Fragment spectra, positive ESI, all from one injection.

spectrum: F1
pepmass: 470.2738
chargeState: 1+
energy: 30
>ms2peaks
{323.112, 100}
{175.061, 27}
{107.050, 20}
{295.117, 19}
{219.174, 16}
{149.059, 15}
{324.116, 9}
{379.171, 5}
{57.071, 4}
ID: Tentative composition C24H40NO8+. Some main peaks are unassigned, so the spectrum may be mixed. Retention time: 15.0 min.

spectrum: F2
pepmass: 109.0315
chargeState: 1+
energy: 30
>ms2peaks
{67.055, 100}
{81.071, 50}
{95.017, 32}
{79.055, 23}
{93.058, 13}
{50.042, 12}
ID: Composition C3H9O2S+; not identified further. This scan alone may not settle the call. Retention time: 16.1 min.

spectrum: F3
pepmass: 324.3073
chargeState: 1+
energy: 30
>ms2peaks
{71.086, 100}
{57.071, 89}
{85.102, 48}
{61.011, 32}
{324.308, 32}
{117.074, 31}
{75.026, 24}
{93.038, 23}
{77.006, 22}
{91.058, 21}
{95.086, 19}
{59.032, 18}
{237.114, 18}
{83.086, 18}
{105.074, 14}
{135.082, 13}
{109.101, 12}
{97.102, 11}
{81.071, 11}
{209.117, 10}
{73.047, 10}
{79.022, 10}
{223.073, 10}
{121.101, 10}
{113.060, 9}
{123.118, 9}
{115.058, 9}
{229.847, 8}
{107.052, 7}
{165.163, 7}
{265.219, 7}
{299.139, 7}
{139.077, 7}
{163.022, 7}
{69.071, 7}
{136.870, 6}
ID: Fragments with one fitting formula: 121.101 C9H13+, 113.060 C6H9O2+, 109.101 C8H13+, 97.102 C7H13+, 95.086 C7H11+, 85.102 C6H13+, 83.086 C6H11+, 81.071 C6H9+, 71.086 C5H11+, 69.071 C5H9+. Formula: undetermined. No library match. Retention time: 14.9 min.

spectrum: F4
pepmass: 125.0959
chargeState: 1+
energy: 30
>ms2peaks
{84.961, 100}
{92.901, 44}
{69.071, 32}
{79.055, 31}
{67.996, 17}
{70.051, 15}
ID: Mass differences fit C2H6O to 79.055. Fragments with one fitting formula: 79.055 C6H7+, 69.071 C5H9+. Formula: undetermined. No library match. Retention time: 15.0 min.

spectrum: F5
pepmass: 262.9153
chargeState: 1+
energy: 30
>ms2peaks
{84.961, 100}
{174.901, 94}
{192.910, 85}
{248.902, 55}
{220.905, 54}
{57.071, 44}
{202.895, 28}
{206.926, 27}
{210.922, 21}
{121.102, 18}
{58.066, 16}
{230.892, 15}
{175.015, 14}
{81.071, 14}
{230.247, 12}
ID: Likely inorganic or metal-containing ion. Confidence 0.80. Retention time: 14.3 min.

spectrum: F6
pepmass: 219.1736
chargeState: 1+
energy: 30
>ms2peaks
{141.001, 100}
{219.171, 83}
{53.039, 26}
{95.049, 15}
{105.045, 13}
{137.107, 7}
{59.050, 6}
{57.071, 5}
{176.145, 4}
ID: Fragments with one fitting formula: 95.049 C6H7O+, 59.050 C3H7O+. Formula: undetermined. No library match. The spectrum may be mixed. Retention time: 14.4 min.

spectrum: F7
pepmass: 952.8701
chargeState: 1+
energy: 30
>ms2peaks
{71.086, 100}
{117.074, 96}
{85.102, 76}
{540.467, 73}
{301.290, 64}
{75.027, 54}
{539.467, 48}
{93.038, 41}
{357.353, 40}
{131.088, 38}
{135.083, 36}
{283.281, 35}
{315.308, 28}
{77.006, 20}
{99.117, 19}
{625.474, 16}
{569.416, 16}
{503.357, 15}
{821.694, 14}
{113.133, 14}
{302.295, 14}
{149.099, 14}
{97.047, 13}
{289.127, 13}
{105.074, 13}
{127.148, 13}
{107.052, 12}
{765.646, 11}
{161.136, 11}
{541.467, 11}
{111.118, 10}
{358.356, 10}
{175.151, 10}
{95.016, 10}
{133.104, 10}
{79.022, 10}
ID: Fragments with one fitting formula: 113.133 C8H17+, 111.118 C8H15+, 99.117 C7H15+, 85.102 C6H13+, 71.086 C5H11+. Formula: undetermined. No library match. Retention time: 16.3 min.

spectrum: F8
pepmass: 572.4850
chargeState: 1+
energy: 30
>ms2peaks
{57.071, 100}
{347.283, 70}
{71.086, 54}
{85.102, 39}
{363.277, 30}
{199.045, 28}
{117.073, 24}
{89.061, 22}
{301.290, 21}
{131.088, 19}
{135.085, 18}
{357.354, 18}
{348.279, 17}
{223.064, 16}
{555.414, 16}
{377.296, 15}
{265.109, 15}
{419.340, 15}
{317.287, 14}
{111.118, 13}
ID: Fragments with one fitting formula: 111.118 C8H15+, 89.061 C4H9O2+, 85.102 C6H13+, 71.086 C5H11+. Formula: undetermined. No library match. Retention time: 16.0 min.

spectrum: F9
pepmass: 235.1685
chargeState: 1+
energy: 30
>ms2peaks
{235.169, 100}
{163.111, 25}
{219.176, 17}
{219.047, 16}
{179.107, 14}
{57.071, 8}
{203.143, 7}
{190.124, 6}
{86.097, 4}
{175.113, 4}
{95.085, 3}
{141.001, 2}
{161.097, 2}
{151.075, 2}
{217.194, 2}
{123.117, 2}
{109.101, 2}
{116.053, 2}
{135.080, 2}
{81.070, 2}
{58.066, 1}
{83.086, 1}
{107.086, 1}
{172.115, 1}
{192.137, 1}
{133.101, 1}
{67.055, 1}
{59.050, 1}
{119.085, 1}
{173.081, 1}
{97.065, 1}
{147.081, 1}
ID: Mass differences fit CH4O to 203.143, C4H8 to 179.107. Fragments with one fitting formula: 123.117 C9H15+, 109.101 C8H13+, 95.085 C7H11+, 86.097 C5H12N+, 83.086 C6H11+, 81.070 C6H9+, 58.066 C3H8N+, 57.071 C4H9+. Formula: undetermined. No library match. Retention time: 15.9 min.

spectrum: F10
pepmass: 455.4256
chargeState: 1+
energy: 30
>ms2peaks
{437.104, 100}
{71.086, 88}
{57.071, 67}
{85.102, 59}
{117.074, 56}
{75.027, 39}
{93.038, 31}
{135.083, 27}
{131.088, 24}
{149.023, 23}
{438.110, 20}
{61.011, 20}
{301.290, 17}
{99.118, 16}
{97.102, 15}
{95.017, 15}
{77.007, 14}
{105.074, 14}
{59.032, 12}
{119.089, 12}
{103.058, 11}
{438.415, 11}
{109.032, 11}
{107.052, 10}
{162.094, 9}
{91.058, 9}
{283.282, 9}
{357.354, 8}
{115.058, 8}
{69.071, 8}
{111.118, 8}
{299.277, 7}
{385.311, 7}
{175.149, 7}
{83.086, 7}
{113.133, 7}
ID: Fragments with one fitting formula: 113.133 C8H17+, 111.118 C8H15+, 99.118 C7H15+, 97.102 C7H13+, 85.102 C6H13+, 83.086 C6H11+, 71.086 C5H11+, 69.071 C5H9+. Formula: undetermined. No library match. Retention time: 15.5 min.

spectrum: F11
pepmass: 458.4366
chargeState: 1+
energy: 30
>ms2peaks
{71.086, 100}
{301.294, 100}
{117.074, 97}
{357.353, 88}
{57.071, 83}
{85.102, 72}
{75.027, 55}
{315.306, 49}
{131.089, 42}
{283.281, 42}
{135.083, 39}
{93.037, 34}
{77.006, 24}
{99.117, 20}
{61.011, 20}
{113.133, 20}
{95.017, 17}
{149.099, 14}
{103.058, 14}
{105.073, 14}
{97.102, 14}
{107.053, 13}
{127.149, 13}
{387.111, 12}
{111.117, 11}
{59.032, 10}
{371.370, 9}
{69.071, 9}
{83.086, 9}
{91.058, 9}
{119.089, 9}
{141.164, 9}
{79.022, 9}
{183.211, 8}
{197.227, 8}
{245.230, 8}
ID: Fragments with one fitting formula: 141.164 C10H21+, 127.149 C9H19+, 113.133 C8H17+, 111.117 C8H15+, 99.117 C7H15+, 97.102 C7H13+, 85.102 C6H13+, 83.086 C6H11+, 71.086 C5H11+, 69.071 C5H9+. Formula: undetermined. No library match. Retention time: 16.2 min.

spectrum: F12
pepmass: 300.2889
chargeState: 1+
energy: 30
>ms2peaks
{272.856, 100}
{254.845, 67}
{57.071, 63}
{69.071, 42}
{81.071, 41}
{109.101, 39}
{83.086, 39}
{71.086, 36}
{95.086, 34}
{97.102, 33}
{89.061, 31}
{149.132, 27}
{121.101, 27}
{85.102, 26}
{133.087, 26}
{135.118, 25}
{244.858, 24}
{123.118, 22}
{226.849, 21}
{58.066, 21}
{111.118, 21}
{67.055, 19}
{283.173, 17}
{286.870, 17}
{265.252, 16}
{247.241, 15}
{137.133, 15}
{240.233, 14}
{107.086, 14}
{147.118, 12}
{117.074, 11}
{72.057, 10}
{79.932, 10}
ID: C18H38NO2+; most likely C18H34O2 as [M+NH4]+. No structure assigned. Confidence 0.99. Retention time: 14.9 min.
Fragment ions: 57.071: C4H9+; 67.055: C5H7+; 69.071: C5H9+; 71.086: C5H11+; 81.071: C6H9+; 83.086: C6H11+; 85.102: C6H13+; 95.086: C7H11+; 97.102: C7H13+; 107.086: C8H11+; 109.101: C8H13+; 111.118: C8H15+; 121.101: C9H13+; 123.118: C9H15+; 135.118: C10H15+; 137.133: C10H17+; 147.118: C11H15+; 149.132: C11H17+; 240.233: C15H30NO+

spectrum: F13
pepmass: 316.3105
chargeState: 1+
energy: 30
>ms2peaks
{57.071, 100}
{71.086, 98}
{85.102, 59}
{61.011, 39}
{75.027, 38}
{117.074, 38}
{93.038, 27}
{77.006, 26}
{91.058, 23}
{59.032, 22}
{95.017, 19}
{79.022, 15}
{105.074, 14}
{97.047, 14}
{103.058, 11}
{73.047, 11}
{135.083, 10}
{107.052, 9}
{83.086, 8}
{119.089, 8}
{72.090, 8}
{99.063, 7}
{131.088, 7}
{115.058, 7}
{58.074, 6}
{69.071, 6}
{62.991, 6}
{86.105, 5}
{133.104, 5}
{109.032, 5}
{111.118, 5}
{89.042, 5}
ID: Fragments with one fitting formula: 111.118 C8H15+, 85.102 C6H13+, 83.086 C6H11+, 71.086 C5H11+, 69.071 C5H9+. Formula: undetermined. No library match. Retention time: 15.6 min.

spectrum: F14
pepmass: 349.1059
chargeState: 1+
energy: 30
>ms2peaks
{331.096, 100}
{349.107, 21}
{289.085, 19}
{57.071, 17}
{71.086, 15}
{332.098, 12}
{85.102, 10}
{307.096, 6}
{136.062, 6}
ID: Fragments with one fitting formula: 136.062 C5H6N5+, 85.102 C6H13+, 71.086 C5H11+. Formula: undetermined. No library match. Retention time: 14.9 min.

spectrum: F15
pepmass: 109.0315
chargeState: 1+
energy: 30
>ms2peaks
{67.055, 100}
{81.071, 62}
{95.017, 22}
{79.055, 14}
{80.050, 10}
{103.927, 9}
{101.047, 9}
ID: Formula: undetermined. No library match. Retention time: 15.4 min.

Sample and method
Source: Homo sapiens
Mass spectrometer: Agilent 6545 QTOF
Preparation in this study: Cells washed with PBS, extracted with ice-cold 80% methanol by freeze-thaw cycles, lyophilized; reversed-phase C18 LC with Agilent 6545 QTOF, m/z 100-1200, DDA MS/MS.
Run details: genotype: control (empty vector); strain: MDA-MB-231; material: breast cancer cells; extract: 80% methanol; chromatography: Reversed phase; Agilent InfityLab Poroshell 120 SB-C18 (100 x 2.1mm, 2.7um)
Title: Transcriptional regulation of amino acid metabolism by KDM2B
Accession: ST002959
